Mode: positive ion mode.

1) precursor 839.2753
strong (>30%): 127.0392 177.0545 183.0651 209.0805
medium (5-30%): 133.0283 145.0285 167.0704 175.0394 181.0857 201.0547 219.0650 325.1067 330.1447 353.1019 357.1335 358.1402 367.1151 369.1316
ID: C42H47O18+; most likely C42H46O18 as [M+H]+. No structure assigned. This scan alone may not settle the call. It comes off at 4.8 min.

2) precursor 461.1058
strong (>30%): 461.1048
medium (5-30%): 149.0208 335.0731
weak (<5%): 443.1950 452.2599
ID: Fragments: 335.0731 C14H16NaO8+, 149.0208 C6H6NaO3+. Ion formula probably C20H22NaO11+. It comes off at 4.6 min.

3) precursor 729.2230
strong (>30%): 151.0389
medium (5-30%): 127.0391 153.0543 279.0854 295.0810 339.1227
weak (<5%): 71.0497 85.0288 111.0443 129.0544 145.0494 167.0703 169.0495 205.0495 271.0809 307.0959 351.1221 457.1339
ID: Assigned ions: 339.1227 C20H19O5+, 151.0389 C8H7O3+. C32H41O19+; most likely C32H40O19 as [M+H]+. No structure assigned. It comes off at 4.5 min.

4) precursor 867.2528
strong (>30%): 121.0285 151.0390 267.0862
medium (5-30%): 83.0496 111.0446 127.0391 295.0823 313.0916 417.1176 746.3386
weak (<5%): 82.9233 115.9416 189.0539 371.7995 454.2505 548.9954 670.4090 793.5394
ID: By mass alone: 111.0446 C6H7O2+, 83.0496 C5H7O+. It comes off at 4.9 min.

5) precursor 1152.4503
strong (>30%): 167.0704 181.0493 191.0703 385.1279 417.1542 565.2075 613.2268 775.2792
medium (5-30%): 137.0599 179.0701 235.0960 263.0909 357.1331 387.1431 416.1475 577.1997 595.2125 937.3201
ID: By mass alone: 167.0704 C9H11O3+, 137.0599 C8H9O2+. It comes off at 4.6 min.

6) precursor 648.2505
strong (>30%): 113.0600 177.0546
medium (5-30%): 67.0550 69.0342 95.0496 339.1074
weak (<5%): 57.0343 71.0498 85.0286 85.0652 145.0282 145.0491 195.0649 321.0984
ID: By mass alone: 113.0600 C6H9O2+, 95.0496 C6H7O+. Formula candidates: C28H42NO16+ (77% of fragment height). Top candidate: [M+NH4]+ of C28H38O16. It comes off at 4.4 min.

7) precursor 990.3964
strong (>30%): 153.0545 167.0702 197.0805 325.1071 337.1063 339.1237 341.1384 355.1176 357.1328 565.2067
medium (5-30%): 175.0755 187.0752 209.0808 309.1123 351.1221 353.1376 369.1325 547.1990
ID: C48H64NO21+; most likely C48H60O21 as [M+NH4]+. No structure assigned. This scan alone may not settle the call. It comes off at 4.9 min.

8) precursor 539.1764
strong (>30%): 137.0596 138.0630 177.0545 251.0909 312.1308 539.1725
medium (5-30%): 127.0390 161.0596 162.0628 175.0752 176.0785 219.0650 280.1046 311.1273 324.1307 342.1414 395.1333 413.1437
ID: C25H31O13+; most likely C25H30O13 as [M+H]+. No structure assigned. This scan alone may not settle the call. It comes off at 4.4 min.

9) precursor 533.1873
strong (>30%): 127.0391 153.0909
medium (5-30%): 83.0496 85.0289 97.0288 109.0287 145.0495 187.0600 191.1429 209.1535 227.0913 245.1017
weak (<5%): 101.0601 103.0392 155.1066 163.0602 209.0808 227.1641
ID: Ion formula probably C23H33O14+. Another ion of the same compound would help confirm this. It comes off at 4.5 min.

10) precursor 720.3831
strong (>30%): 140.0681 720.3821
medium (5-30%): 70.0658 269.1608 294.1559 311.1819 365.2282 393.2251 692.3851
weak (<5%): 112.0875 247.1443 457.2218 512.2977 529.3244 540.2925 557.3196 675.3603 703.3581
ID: Fragment formulas: 393.2251 C18H29N6O4+, 365.2282 C16H33N2O7+, 294.1559 C13H20N5O3+. Ion formula probably C36H50N9O7+. It comes off at 4.7 min.

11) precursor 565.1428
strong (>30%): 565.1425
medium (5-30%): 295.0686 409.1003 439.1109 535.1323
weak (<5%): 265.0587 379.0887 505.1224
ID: Losses from the precursor: CH2O to 535.1323. Formula candidates: C26H26N2NaO11+ (100% of fragment height). It comes off at 4.9 min.

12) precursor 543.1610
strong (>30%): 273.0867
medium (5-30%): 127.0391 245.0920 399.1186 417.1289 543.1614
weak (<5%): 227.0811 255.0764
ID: Formula candidates: C26H27N2O11+ (100% of fragment height). Under C26H27N2O11+: main product ions: 417.1289 C20H21N2O8+, 399.1186 C20H19N2O7+, 273.0867 C14H13N2O4+, 245.0920 C13H13N2O3+. It comes off at 4.9 min.

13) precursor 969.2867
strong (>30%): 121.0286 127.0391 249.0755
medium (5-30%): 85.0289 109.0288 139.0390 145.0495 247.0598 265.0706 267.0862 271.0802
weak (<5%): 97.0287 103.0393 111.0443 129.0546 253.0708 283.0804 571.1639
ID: Ion formula probably C43H53O25+. Another ion of the same compound would help confirm this. It comes off at 4.7 min.

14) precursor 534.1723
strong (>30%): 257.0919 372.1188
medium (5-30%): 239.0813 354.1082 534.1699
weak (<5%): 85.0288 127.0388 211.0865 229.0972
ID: Losses from the precursor: C6H10O5 to 372.1188, C6H12O6 to 354.1082. Formula candidates: C24H28N3O11+ (100% of fragment height). It comes off at 4.8 min.

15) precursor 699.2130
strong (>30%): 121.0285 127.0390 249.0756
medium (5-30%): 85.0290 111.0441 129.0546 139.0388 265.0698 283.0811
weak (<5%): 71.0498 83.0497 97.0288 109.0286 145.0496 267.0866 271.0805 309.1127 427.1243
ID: Peaks explained: 249.0756 C13H13O5+, 121.0285 C7H5O2+. Ion formula probably C31H39O18+. It comes off at 4.6 min.

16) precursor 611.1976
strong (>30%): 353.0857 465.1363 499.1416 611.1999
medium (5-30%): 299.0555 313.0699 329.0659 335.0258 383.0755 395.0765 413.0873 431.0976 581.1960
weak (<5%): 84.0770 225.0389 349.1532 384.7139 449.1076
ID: Composition C28H35O15+; not identified further. This scan alone may not settle the call. It comes off at 4.2 min.

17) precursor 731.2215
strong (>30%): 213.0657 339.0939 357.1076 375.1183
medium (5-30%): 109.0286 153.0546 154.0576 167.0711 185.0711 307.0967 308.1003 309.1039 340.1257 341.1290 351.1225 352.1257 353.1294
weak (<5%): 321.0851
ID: By mass alone: 153.0546 C8H9O3+, 109.0286 C6H5O2+. It comes off at 4.7 min.

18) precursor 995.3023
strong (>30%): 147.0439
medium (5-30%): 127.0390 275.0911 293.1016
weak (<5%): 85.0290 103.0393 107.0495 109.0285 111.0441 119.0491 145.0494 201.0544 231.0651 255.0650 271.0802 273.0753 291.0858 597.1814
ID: Ion formula probably C45H55O25+. Another ion of the same compound would help confirm this. It comes off at 4.9 min.

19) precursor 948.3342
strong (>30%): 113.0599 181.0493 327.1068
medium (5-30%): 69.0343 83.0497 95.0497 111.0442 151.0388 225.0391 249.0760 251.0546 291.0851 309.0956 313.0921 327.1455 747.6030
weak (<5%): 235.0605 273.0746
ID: By mass alone: 113.0599 C6H9O2+, 111.0442 C6H7O2+, 95.0497 C6H7O+, 83.0497 C5H7O+. It comes off at 4.6 min.

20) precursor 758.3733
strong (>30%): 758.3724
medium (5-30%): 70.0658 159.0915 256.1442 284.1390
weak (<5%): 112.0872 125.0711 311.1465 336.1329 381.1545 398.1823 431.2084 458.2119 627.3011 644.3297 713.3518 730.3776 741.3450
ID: Losses from the precursor: CO to 730.3776, CH3NO to 713.3518. By mass alone: 159.0915 C10H11N2+, 125.0711 C6H9N2O+, 112.0872 C5H10N3+. It comes off at 4.9 min.

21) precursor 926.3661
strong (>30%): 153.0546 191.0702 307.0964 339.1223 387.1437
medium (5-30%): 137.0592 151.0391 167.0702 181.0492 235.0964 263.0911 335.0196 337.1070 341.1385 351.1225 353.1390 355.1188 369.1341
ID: Main product ions: 387.1437 C21H23O7+, 339.1223 C20H19O5+, 307.0964 C19H15O4+, 191.0702 C11H11O3+. Ion formula probably C43H60NO21+. It comes off at 4.4 min.

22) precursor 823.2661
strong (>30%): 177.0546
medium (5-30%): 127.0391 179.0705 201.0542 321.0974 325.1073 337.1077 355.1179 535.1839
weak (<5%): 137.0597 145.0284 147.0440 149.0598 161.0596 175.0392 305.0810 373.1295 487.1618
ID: Peaks explained: 355.1179 C20H19O6+, 325.1073 C19H17O5+, 177.0546 C10H9O3+. Ion formula probably C38H47O20+. It comes off at 4.2 min.

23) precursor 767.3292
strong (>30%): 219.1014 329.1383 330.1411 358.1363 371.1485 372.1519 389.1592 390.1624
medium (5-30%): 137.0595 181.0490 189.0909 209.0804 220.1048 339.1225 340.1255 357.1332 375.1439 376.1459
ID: Ion formula probably C37H52NO16+. What was isolated is the M+1 isotope of that ion. It comes off at 4.7 min.

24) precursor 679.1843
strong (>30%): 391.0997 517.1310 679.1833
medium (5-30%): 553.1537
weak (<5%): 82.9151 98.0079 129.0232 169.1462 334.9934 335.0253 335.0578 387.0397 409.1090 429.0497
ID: Losses from the precursor: C6H10O5 to 517.1310. Peaks explained: 517.1310 C23H26NaO12+, 391.0997 C17H20NaO9+, 387.0397 C11H15O15+, 335.0253 C11H11O12+. Ion formula probably C29H36NaO17+. It comes off at 4.3 min.

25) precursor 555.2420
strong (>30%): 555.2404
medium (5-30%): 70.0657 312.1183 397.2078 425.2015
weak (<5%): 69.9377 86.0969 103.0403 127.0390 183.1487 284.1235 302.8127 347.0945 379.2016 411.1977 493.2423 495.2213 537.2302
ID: By mass alone: 86.0969 C5H12N+. It comes off at 4.9 min.

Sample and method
Organism or sample type: Saponaria officinalis
Acquired on: Orbitrap Fusion
Setting: botanical garden, adult live plants
Material: leaf
Project: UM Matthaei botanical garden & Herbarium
